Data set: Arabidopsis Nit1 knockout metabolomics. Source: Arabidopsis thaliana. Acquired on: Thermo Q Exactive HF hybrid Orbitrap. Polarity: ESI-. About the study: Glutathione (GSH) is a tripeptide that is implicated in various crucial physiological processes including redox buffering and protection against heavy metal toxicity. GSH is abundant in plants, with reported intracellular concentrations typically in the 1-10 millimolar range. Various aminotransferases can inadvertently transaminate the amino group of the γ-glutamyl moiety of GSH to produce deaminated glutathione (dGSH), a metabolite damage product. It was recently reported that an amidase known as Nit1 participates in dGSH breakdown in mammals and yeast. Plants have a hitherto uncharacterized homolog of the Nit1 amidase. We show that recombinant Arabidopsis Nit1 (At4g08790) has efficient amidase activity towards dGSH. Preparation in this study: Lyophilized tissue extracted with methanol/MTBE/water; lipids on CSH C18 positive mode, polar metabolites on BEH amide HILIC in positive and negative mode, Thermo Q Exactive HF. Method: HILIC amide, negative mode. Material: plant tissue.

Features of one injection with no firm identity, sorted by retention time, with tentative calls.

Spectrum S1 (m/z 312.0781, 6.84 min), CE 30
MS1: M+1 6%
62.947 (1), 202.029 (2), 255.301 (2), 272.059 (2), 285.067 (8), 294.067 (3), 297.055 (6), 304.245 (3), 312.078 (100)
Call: Precursor loses H2O to 294.067, HCN to 285.067. Formula: undetermined. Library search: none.

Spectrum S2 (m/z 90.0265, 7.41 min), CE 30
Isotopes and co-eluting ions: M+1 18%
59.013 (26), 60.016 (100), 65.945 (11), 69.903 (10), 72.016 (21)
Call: Precursor loses H2O to 72.016, CH2O to 60.016. Formula: undetermined. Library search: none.

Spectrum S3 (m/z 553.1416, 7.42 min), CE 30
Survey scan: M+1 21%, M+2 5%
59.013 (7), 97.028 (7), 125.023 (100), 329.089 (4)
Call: By mass alone: 59.013 C2H3O2-. Candidate ion formulas, none certain: C22H25N4O13- (100% of fragment height). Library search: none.

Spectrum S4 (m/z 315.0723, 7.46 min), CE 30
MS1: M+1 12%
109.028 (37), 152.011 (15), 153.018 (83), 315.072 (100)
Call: [M-H]- of C13H16O9; a weak lead is 2,3-dihydroxybenzoic acid 3-O-glucoside, O=C(O)c1cccc(OC2OC(CO)C(O)C(O)C2O)c1O or something close to it.
Peak formulas, by exact mass: 109.028: C6H5O2-; 153.018: C7H5O4- (loss of C6H10O5); 315.072: precursor
Structure candidates for C13H16O9 [M-H]-, most likely first: 2,3-dihydroxybenzoic acid 3-O-glucoside, O=C(O)c1cccc(OC2OC(CO)C(O)C(O)C2O)c1O (18%); Protocatechuic acid 3-glucoside, O=C(O)c1ccc(O)c(OC2OC(CO)C(O)C(O)C2O)c1 (9%); Protocatechuic acid 4-O-beta-glucoside, O=C(O)c1ccc(OC2OC(CO)C(O)C(O)C2O)c(O)c1 (6%); other (67%)
